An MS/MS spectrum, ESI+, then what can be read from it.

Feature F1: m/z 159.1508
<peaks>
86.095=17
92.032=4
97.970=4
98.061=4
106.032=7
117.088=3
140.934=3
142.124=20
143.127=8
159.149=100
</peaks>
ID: Best ion formula, uncertain: C8H19N2O+. Elutes at 32 s.

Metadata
Organism: Homo sapiens
Mass spectrometer: maXis
Study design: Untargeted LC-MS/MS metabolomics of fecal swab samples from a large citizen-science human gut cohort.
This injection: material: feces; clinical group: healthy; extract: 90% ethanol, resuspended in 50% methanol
Data set: AmericanGut3K dataset
